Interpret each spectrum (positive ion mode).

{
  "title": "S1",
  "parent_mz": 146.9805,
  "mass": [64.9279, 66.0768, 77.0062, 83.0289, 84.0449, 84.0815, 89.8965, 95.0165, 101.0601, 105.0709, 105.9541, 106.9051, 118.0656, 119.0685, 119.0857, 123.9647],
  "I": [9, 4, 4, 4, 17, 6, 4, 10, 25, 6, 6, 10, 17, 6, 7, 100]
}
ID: Reads as inorganic or metal-containing ion. Eluted at 17.8 min.

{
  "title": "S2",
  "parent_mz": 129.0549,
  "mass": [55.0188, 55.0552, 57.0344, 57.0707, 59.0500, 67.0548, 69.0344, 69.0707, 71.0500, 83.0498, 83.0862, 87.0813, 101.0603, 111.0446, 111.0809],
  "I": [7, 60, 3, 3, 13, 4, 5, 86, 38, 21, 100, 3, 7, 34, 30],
  "ann": ["C3H3O+ (loss of C3H6O2)", "C4H7+ (loss of C2H2O3)", "", "", "C3H7O+ (loss of C3H2O2)", "C5H7+ (loss of CH2O3)", "C4H5O+ (loss of C2H4O2)", "", "C4H7O+ (loss of C2H2O2)", "C5H7O+ (loss of CH2O2)", "", "", "C5H9O2+ (loss of CO)", "C6H7O2+ (loss of H2O)", ""]
}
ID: Likely formula C6H8O3 ([M+H]+, ion C6H9O3+). Eluted at 17.8 min.

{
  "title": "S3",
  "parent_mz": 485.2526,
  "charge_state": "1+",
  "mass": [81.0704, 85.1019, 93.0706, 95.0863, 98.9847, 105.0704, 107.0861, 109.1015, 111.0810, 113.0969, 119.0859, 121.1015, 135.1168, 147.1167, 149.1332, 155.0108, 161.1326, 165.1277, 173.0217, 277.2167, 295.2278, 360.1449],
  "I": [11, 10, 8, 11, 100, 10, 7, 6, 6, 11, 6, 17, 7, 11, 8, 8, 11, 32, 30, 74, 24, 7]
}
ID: Small ions: 161.1326 C12H17+, 149.1332 C11H17+, 147.1167 C11H15+, 135.1168 C10H15+, 121.1015 C9H13+, 119.0859 C9H11+, 113.0969 C7H13O+, 111.0810 C7H11O+, 109.1015 C8H13+, 107.0861 C8H11+, 105.0704 C8H9+, 95.0863 C7H11+, 93.0706 C7H9+, 85.1019 C6H13+, 81.0704 C6H9+. Formula candidates: C21H42O10P+ (score 0.20, explains 97%). Eluted at 17.8 min.

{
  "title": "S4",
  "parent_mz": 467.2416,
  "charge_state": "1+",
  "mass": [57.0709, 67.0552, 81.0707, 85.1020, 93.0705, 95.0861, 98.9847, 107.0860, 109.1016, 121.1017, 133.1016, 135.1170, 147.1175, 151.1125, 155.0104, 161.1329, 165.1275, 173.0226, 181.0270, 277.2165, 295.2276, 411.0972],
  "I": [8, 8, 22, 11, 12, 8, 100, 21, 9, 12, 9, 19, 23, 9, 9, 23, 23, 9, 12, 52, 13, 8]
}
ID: Formula candidates: C21H40O9P+ (score 0.75, explains 97%). The first would be C21H39O9P as [M+H]+. If C21H40O9P+: main product ions: 295.2276 C18H31O3+, 277.2165 C18H29O2+, 181.0270 C5H10O5P+, 173.0226 C3H10O6P+, 165.1275 C11H17O+, 161.1329 C12H17+, 155.0104 C3H8O5P+, 151.1125 C10H15O+, 147.1175 C11H15+, 135.1170 C10H15+, 133.1016 C10H13+, 121.1017 C9H13+, 109.1016 C8H13+, 107.0860 C8H11+, 98.9847 H4O4P+, 95.0861 C7H11+, 93.0705 C7H9+, 85.1020 C6H13+, 81.0707 C6H9+, 67.0552 C5H7+, 57.0709 C4H9+. Eluted at 17.8 min.

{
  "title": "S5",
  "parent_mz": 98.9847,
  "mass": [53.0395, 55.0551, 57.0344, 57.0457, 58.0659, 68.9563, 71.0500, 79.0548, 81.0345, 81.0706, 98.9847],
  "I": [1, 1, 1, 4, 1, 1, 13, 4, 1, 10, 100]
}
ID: Unknown. Eluted at 17.9 min.

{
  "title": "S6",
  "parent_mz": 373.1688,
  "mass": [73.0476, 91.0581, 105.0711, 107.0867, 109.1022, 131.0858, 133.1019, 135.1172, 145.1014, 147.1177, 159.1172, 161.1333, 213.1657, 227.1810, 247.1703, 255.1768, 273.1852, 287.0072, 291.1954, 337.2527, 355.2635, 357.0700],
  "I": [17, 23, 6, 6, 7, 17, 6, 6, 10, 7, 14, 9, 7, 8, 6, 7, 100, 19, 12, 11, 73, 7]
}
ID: Small ions: 161.1333 C12H17+, 159.1172 C12H15+, 147.1177 C11H15+, 145.1014 C11H13+, 135.1172 C10H15+, 133.1019 C10H13+, 131.0858 C10H11+, 109.1022 C8H13+, 107.0867 C8H11+, 105.0711 C8H9+. Eluted at 17.9 min.

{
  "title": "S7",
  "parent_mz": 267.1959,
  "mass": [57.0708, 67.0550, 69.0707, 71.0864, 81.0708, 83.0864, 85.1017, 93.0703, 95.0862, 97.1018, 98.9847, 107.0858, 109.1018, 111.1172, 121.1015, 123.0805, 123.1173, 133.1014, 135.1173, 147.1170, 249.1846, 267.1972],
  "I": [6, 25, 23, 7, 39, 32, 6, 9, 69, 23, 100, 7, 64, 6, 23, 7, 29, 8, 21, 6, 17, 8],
  "ann": ["C4H9+", "C5H7+", "C5H9+ (loss of C11H18O3)", "C5H11+ (loss of C11H16O3)", "C6H9+ (loss of C10H18O3)", "C6H11+ (loss of C10H16O3)", "C6H13+ (loss of C10H14O3)", "C7H9+ (loss of C9H18O3)", "C7H11+ (loss of C9H16O3)", "C7H13+ (loss of C9H14O3)", "", "C8H11+ (loss of C8H16O3)", "C8H13+ (loss of C8H14O3)", "C8H15+ (loss of C8H12O3)", "C9H13+ (loss of C7H14O3)", "C8H11O+ (loss of C8H16O2)", "C9H15+ (loss of C7H12O3)", "C10H13+ (loss of C6H14O3)", "C10H15+ (loss of C6H12O3)", "C11H15+ (loss of C5H12O3)", "C16H25O2+ (loss of H2O)", "precursor"]
}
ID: Composition C16H27O3+; not identified further. Eluted at 17.9 min.

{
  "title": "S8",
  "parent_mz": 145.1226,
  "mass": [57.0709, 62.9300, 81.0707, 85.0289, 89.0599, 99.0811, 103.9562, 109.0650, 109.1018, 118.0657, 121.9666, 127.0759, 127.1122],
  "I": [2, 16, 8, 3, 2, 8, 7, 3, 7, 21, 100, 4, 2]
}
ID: Likely formula C8H16O2 ([M+H]+, ion C8H17O2+). Much of the strong signal is not assigned to this ion. Eluted at 17.9 min.

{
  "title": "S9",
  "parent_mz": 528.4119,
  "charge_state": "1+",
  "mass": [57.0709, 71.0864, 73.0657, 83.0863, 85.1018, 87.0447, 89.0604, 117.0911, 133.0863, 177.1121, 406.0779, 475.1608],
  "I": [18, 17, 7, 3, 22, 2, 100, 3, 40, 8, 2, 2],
  "ann": ["C4H9+", "C5H11+", "C4H9O+", "", "C6H13+", "", "C4H9O2+", "", "C6H13O3+", "C8H17O4+", "", ""]
}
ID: Likely CCCCCCCCCCOCCOCCOCCOCCOCCOCCOCCOCCO or a close isomer (C26H54O9, [M+NH4]+). Likely class: Organooxygen compounds. Eluted at 17.9 min.
Structure candidates for C26H54O9 [M+NH4]+, most likely first: CCCCCCCCCCOCCOCCOCCOCCOCCOCCOCCOCCO, p=0.71 | none of these, p=0.29

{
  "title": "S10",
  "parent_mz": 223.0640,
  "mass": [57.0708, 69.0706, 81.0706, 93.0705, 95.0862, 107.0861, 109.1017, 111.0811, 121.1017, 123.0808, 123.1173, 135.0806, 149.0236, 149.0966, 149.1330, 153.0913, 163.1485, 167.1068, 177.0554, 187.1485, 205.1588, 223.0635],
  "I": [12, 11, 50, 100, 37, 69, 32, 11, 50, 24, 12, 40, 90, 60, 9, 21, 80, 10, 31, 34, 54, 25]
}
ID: Small ions: 111.0811 C7H11O+, 107.0861 C8H11+, 95.0862 C7H11+, 93.0705 C7H9+, 81.0706 C6H9+, 69.0706 C5H9+, 57.0708 C4H9+. Eluted at 17.9 min.

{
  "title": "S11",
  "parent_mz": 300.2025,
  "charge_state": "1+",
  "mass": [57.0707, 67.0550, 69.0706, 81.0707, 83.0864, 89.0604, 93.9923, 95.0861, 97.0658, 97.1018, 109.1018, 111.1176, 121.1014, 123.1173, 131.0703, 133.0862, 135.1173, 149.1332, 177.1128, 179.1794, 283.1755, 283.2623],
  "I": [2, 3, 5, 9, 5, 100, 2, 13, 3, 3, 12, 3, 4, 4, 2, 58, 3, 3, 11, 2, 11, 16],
  "ann": ["", "", "C5H9+", "C6H9+", "C6H11+", "C4H9O2+", "", "C7H11+", "", "", "C8H13+ (loss of C4H17NO7)", "", "C9H13+ (loss of C3H17NO7)", "", "", "C6H13O3+ (loss of C6H17NO4)", "", "", "", "", "C12H27O7+ (loss of NH3)", ""]
}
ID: Likely Hexaethylene glycol, OCCOCCOCCOCCOCCOCCO (C12H26O7, [M+NH4]+). Likely class: Organooxygen compounds. Eluted at 17.9 min.
Structure candidates for C12H26O7 [M+NH4]+, most likely first: Hexaethylene glycol, OCCOCCOCCOCCOCCOCCO, p=0.90 | none of these, p=0.10

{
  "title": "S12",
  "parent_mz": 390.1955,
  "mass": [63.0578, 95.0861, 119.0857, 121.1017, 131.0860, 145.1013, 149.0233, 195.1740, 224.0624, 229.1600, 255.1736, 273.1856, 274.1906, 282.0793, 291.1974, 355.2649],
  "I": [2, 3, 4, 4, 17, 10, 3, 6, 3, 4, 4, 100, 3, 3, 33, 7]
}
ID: Small ions: 145.1013 C11H13+, 131.0860 C10H11+. Eluted at 17.9 min.

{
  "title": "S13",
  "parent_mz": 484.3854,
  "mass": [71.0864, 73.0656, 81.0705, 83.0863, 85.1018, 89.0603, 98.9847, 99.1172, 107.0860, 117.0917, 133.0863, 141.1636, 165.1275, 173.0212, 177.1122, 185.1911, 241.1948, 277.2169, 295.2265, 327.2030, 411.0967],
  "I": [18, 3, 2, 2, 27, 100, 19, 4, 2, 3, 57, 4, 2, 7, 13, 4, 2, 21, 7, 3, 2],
  "ann": ["C5H11+", "", "", "", "C6H13+", "C4H9O2+", "", "", "", "", "C6H13O3+", "", "", "", "C8H17O4+", "", "", "", "", "", ""]
}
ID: Tentatively CCCCCCCCCCOCCOCCOCCOCCOCCOCCOCCO or a related isomer (C24H50O8, [M+NH4]+). Likely class: Organooxygen compounds. Eluted at 17.9 min.
Structure candidates for C24H50O8 [M+NH4]+, most likely first: CCCCCCCCCCOCCOCCOCCOCCOCCOCCOCCO, p=0.63 | none of these, p=0.37

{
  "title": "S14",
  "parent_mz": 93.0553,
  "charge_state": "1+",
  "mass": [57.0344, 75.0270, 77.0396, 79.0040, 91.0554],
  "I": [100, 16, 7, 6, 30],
  "ann": ["C3H5O+ (loss of 2 H2O)", "", "", "", ""]
}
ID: Ion formula probably C3H9O3+. Eluted at 18.0 min.
Structure candidates for C3H8O3 [M+H]+, most likely first: Glycerol, OCC(O)CO, p=0.42 | propane-1,1,2-triol, CC(O)C(O)O, p=0.10 | none of these, p=0.48

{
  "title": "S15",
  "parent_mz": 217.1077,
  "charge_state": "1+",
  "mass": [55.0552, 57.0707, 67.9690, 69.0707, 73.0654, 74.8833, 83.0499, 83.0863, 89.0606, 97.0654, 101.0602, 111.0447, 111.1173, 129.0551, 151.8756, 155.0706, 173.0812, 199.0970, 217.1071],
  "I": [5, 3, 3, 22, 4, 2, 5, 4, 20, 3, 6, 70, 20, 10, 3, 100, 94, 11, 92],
  "ann": ["C4H7+ (loss of C6H10O5)", "", "", "C5H9+ (loss of C5H8O5)", "C4H9O+ (loss of C6H8O4)", "", "C5H7O+ (loss of C5H10O4)", "", "C4H9O2+ (loss of C6H8O3)", "", "C5H9O2+ (loss of C5H8O3)", "C6H7O2+ (loss of C4H10O3)", "C8H15+ (loss of C2H2O5)", "C6H9O3+ (loss of C4H8O2)", "", "C8H11O3+ (loss of C2H6O2)", "C8H13O4+ (loss of C2H4O)", "C10H15O4+ (loss of H2O)", "precursor"]
}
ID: [M+H]+ of C10H16O5; best candidate, uncertain: Lactone G (AA-DEG), O=C1CCCCC(=O)OCCOCCO1. Eluted at 18.0 min.
Structure candidates, most likely first: Lactone G (AA-DEG), O=C1CCCCC(=O)OCCOCCO1 as [M+H]+, p=0.66 | bis(2-hydroxyethyl) hexanedioate, O=C(CCCCC(=O)OCCO)OCCO as [M+H-H2O]+, p=0.07 | 6-[2-(2-hydroxyethoxy)ethoxy]-6-oxohexanoic acid, O=C(O)CCCCC(=O)OCCOCCO as [M+H-H2O]+, p=0.06 | none of these, p=0.21

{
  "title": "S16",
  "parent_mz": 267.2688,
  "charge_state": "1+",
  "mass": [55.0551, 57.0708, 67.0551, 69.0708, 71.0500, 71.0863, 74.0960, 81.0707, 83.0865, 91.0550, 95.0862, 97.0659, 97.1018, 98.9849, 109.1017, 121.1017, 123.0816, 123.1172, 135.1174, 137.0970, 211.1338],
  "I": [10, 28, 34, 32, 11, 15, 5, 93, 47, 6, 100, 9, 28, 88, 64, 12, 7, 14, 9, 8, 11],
  "ann": ["C4H7+", "C4H9+", "C5H7+", "C5H9+ (loss of C13H26O)", "C4H7O+ (loss of C14H28)", "C5H11+ (loss of C13H24O)", "", "C6H9+ (loss of C12H26O)", "C6H11+ (loss of C12H24O)", "", "C7H11+ (loss of C11H24O)", "C6H9O+ (loss of C12H26)", "C7H13+ (loss of C11H22O)", "", "C8H13+ (loss of C10H22O)", "C9H13+ (loss of C9H22O)", "", "C9H15+ (loss of C9H20O)", "C10H15+ (loss of C8H20O)", "", ""]
}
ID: Tentatively the lipid FOH 18:2 (C18H34O, [M+H]+). Eluted at 18.0 min.

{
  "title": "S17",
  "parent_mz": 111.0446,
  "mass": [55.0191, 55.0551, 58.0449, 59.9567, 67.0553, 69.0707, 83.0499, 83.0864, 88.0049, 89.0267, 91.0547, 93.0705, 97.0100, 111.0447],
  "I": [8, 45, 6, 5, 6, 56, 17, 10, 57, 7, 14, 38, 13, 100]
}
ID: Likely formula C6H6O2 ([M+H]+, ion C6H7O2+). Eluted at 18.1 min.

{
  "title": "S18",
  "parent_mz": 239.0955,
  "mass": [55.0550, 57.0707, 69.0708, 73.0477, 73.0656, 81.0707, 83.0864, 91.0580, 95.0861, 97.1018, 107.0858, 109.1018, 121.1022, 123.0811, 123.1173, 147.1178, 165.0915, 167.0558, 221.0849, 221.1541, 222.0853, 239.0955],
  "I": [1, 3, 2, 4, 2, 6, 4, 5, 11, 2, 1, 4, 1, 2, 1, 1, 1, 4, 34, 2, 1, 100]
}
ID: Probably not a sample metabolite as such: magnesium adduct ion, MgC11H19O2S+. Eluted at 18.1 min.

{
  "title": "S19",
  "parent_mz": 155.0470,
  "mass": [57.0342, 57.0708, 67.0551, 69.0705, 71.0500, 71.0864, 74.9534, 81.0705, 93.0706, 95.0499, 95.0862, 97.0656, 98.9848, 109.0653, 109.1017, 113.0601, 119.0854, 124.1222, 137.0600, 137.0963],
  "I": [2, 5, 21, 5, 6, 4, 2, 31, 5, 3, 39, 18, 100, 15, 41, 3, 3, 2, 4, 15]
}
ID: Precursor loses C4H8 to 98.9848. Small ions: 71.0500 C4H7O+, 67.0551 C5H7+. Eluted at 18.2 min.

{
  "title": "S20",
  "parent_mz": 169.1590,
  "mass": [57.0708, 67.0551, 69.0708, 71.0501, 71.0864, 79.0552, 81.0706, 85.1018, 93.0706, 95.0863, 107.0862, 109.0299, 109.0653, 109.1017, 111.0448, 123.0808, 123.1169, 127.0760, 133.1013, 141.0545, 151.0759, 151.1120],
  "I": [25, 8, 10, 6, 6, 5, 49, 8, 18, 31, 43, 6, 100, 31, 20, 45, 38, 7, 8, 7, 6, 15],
  "ann": ["C4H9+ (loss of C7H12O)", "C5H7+ (loss of C6H14O)", "C5H9+ (loss of C6H12O)", "C4H7O+ (loss of C7H14)", "C5H11+ (loss of C6H10O)", "C6H7+ (loss of C5H14O)", "C6H9+ (loss of C5H12O)", "C6H13+ (loss of C5H8O)", "", "C7H11+ (loss of C4H10O)", "C8H11+ (loss of C3H10O)", "", "", "C8H13+ (loss of C3H8O)", "", "", "C9H15+ (loss of C2H6O)", "", "", "", "", ""]
}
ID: Likely formula C11H20O ([M+H]+, ion C11H21O+). Eluted at 18.2 min.

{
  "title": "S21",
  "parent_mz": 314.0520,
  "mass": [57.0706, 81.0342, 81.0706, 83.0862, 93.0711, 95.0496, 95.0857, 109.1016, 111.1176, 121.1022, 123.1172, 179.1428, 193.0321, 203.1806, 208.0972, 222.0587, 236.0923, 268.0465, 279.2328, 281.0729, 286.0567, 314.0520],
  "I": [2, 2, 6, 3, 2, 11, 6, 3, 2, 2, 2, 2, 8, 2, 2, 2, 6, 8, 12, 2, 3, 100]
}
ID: Precursor loses CH2O2 to 268.0465. Small ions: 111.1176 C8H15+, 109.1016 C8H13+, 95.0857 C7H11+, 95.0496 C6H7O+, 93.0711 C7H9+, 83.0862 C6H11+, 81.0706 C6H9+, 81.0342 C5H5O+, 57.0706 C4H9+. Eluted at 18.2 min.

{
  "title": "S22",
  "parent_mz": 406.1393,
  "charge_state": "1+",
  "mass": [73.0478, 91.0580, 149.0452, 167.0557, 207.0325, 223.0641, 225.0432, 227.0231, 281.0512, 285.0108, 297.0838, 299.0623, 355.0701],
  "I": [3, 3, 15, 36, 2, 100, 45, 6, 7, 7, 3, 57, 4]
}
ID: Reads as siloxane background ion. Eluted at 18.2 min.

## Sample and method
Source given for the study: C57BL/6
MS platform: Q-Exactive
Study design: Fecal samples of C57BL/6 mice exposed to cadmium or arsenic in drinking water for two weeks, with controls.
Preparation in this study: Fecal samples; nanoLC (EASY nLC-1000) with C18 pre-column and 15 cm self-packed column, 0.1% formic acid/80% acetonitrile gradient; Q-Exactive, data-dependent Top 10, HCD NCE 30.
Sample metadata: method: nanoLC Q-Exactive positive DDA
Study: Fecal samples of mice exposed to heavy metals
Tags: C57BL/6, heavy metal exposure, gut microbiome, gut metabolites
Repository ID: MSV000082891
